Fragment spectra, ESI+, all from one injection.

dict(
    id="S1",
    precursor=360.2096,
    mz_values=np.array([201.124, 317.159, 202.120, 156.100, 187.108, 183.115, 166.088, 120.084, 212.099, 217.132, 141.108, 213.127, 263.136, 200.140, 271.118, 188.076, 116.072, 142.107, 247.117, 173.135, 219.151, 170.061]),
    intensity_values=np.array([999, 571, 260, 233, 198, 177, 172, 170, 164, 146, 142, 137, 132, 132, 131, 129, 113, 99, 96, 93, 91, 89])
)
Likely formula C16H29N3O6 ([M+H]+, ion C16H30N3O6+). Likely class: Polypeptides. This scan alone may not settle the call. (p = 0.84). Retention time: 173 s.
Ranked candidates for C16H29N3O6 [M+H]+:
0.09 Asp-Ile-Ile, CCC(C)C(NC(=O)C(NC(=O)C(N)CC(=O)O)C(C)CC)C(=O)O
0.06 Asp-Leu-Ile, CCC(C)C(NC(=O)C(CC(C)C)NC(=O)C(N)CC(=O)O)C(=O)O
0.06 Asp-Leu-Leu, CC(C)CC(NC(=O)C(CC(C)C)NC(=O)C(N)CC(=O)O)C(=O)O
0.06 Asp-Ile-Leu, CCC(C)C(NC(=O)C(N)CC(=O)O)C(=O)NC(CC(C)C)C(=O)O
0.73 other

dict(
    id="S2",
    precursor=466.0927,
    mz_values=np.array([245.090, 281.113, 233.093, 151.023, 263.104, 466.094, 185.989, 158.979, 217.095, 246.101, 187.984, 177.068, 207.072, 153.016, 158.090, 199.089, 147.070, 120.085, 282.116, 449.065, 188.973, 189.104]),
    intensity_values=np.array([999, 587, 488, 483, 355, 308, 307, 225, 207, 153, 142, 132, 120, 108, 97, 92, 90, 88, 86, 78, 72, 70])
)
Ranked ion formulas (unconfirmed): C16H24N3O9S2+, score 0.66. Retention time: 222 s.

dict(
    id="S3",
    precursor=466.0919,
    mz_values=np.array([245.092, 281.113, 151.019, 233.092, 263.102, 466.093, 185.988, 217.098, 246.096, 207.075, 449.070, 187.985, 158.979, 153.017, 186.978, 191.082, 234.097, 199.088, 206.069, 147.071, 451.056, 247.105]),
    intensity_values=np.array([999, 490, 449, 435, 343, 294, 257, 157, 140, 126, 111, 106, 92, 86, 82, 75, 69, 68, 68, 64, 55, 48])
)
Ranked ion formulas (unconfirmed): C13H25NO15P+, score 0.18. Precursor loses NH3 to 449.070. Retention time: 225 s.

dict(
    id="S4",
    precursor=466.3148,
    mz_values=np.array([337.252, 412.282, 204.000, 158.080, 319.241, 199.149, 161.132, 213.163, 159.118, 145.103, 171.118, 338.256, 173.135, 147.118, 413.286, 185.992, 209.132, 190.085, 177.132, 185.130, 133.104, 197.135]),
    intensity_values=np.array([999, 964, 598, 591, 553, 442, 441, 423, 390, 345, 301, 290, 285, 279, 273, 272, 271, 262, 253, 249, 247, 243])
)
Main product ions: 337.252 C24H33O+, 158.080 C7H12NO3+. Likely formula C26H43NO6 ([M+H]+, ion C26H44NO6+). Likely class: Steroids and steroid derivatives. (p = 0.98). Retention time: 242 s.
Ranked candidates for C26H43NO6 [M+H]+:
0.08 glycohyocholic acid, CC(CCC(=O)NCC(=O)O)C1CCC2C3C(O)C(O)C4CC(O)CCC4(C)C3CCC12C
0.05 CC(CCC(=O)NCC(=O)O)C1CCC2C3(O)CCC4CC(O)CCC4(C)C3CC(O)C12C
0.87 other

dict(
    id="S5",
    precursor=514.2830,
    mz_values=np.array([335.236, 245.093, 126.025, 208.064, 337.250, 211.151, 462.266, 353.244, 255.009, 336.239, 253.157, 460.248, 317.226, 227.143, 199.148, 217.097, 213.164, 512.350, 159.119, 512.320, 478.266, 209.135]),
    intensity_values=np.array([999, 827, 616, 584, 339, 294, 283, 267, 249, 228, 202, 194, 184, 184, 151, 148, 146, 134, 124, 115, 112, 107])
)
Likely formula C26H43NO7S ([M+H]+, ion C26H44NO7S+). Likely class: Steroids and steroid derivatives. (p = 0.90). Retention time: 245 s.
Ranked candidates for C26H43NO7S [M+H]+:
0.49 7-oxo-taurodeoxycholate, CC(CCC(=O)NCCS(=O)(=O)O)C1CCC2C3C(=O)CC4CC(O)CCC4(C)C3CC(O)C12C
0.03 CC(CCC(=O)NCCS(=O)(=O)O)C1CCC23C4C(CC(O)C12C)C1(C)CCC(O)CC1CC43O
0.48 other

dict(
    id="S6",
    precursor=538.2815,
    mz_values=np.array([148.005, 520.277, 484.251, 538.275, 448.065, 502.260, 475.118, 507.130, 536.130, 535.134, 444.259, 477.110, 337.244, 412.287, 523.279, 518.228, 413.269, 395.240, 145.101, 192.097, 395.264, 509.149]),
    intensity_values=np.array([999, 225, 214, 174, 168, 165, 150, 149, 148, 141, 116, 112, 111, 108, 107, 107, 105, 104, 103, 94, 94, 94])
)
Fragment formulas: 520.277 C26H43NNaO6S+, 145.101 C11H13+. Ion formula probably C26H45NNaO7S+. (p = 0.80). Retention time: 249 s.
Ranked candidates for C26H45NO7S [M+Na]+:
0.12 taurohyocholic acid, CC(CCC(=O)NCCS(=O)(=O)O)C1CCC2C3C(O)C(O)C4CC(O)CCC4(C)C3CCC12C
0.88 other

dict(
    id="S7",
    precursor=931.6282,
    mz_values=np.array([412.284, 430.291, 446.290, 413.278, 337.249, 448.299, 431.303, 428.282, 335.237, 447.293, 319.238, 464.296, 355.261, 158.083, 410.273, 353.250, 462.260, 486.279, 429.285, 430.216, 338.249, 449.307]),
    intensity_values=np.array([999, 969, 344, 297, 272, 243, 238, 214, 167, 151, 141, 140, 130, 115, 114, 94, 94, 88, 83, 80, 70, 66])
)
Ion formula probably C52H87N2O12+. This scan alone may not settle the call. (p = 0.78). Retention time: 262 s.

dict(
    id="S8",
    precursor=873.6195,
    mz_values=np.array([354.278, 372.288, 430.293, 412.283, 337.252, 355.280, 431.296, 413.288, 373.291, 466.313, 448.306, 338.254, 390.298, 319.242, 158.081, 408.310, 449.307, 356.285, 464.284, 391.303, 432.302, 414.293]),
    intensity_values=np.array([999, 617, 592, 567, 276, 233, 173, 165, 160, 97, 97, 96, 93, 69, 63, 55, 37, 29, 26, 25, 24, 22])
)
Likely formula C50H81NO10 ([M+NH4]+, ion C50H85N2O10+). (p = 0.72). Retention time: 278 s.
Ranked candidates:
0.20 CC(CCC(=O)NCC(=O)OC1CCC2(C)C(C1)CC(O)C1C2CC(O)C2(C)C(C(C)CCC(=O)O)CCC12)C1CCC2C3C(O)CC4CC(O)CCC4(C)C3CC(O)C12C as [M+NH4]+
0.06 CC(CCC(=O)NC(O)C(O)NC(=O)CCC(C)C1CCC2C3C(O)CC4CC(O)CCC4(C)C3CC(O)C12C)C1CCC2C3C(O)CC4CC(O)CCC4(C)C3CC(O)C12C as [M+H]+ (in silico)
0.05 CC(CCC(=O)OC1CCC2(C)C(C1)CC(O)C1C2CC(O)C2(C)C(C(C)CCC(=O)NCC(=O)O)CCC12)C1CCC2C3C(O)CC4CC(O)CCC4(C)C3CC(O)C12C as [M+NH4]+
0.69 other

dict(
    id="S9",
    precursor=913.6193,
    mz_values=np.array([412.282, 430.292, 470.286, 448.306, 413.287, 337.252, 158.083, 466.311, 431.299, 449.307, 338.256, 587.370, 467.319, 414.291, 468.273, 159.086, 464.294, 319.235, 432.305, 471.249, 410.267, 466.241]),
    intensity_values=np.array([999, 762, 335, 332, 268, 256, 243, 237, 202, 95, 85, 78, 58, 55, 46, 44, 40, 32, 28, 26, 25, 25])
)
[M+H]+ of C52H84N2O11; best candidate, uncertain: CC(CCC(=O)NCC(=O)OC1CCC2(C)C(C1)CC(O)C1C2CC(O)C2(C)C(C(C)CCC(=O)NCC(=O)O)CCC12)C1CCC2C3C(O)CC4CC(O)CCC4(C)C3CC(O)C12C. (p = 0.51). Retention time: 287 s.
Ranked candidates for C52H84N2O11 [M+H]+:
0.51 CC(CCC(=O)NCC(=O)OC1CCC2(C)C(C1)CC(O)C1C2CC(O)C2(C)C(C(C)CCC(=O)NCC(=O)O)CCC12)C1CCC2C3C(O)CC4CC(O)CCC4(C)C3CC(O)C12C
0.49 other

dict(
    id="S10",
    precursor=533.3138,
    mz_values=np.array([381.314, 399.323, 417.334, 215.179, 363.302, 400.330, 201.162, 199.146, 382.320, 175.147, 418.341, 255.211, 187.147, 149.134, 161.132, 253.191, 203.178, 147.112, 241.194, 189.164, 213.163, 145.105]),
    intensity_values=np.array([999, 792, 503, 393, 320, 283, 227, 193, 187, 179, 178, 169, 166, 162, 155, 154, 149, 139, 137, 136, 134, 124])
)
Likely formula C27H48O8S ([M+H]+, ion C27H49O8S+). Much of the strong signal is not assigned to this ion. Retention time: 298 s.

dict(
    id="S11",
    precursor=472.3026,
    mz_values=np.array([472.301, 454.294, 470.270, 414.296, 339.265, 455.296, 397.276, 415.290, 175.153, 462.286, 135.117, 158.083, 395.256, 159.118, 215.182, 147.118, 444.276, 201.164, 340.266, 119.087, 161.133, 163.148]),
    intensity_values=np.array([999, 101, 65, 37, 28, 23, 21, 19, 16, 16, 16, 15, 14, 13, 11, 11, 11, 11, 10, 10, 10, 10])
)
Ion formula probably C26H43NNaO5+. Likely class: Steroids and steroid derivatives. (p = 0.56). Retention time: 307 s.
Ranked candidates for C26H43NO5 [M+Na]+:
0.09 Glycohyodeoxycholic acid, CC(CCC(=O)NCC(=O)O)C1CCC2C3CC(O)C4CC(O)CCC4(C)C3CCC12C
0.06 glycodeoxycholic acid, CC(CCC(=O)NCC(=O)O)C1CCC2C3CCC4CC(O)CCC4(C)C3CC(O)C12C
0.85 other

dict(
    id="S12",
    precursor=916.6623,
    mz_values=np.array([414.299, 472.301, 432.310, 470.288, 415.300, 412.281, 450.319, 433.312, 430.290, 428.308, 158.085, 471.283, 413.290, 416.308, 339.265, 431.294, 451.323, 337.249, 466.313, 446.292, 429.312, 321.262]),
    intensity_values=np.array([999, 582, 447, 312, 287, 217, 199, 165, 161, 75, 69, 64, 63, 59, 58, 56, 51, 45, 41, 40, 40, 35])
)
Ion formula probably C52H90N3O10+. This ion alone may not settle the call. (p = 0.74). Retention time: 310 s.

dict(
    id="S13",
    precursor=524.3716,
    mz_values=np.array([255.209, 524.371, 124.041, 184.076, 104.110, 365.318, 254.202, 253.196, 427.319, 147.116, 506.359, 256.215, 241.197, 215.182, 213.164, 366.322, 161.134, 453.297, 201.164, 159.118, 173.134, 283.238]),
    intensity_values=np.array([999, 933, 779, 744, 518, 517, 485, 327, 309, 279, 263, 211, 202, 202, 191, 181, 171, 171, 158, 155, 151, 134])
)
The ion is C26H55NO7P+. This scan alone may not settle the call. (p = 0.90). Retention time: 310 s.

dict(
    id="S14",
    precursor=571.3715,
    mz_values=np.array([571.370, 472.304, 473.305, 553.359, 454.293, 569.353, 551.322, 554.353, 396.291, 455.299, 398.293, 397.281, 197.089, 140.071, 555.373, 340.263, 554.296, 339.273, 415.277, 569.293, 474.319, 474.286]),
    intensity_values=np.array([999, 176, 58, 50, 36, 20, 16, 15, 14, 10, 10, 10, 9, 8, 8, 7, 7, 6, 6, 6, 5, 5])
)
Likely formula C31H52N2O6 ([M+Na]+, ion C31H52N2NaO6+). (p = 0.90). Retention time: 314 s.
Ranked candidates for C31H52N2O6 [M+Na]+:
0.13 CC(C)C(NC(=O)CNC(=O)CCC(C)C1CCC2C3CCC4CC(O)CCC4(C)C3CC(O)C12C)C(=O)O (in silico)
0.05 CC(C)C(NC(=O)CNC(=O)CCC(C)C1CCC2C3C(O)CC4CC(O)CCC4(C)C3CCC12C)C(=O)O (in silico)
0.03 CC(C)C(NC(=O)CNC(=O)CCC(C)C1CCC2C3CC(O)C4CC(O)CCC4(C)C3CCC12C)C(=O)O (in silico)
0.79 other

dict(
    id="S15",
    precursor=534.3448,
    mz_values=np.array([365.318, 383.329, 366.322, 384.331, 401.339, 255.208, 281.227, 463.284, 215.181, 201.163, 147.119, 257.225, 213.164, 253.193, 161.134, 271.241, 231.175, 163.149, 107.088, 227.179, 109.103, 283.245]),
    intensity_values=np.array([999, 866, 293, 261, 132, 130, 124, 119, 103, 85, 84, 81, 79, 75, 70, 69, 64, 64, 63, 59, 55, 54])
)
Ion formula probably C27H52NO7S+. Retention time: 326 s.

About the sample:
Source given for the study: animalia
Instrument: maXis
Preparation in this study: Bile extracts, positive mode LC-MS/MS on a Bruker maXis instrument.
Material: bile
Method: positive mode LC-MS/MS, maXis
Data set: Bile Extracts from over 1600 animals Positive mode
Keywords: Bile Acids, Animals, Bile Salts
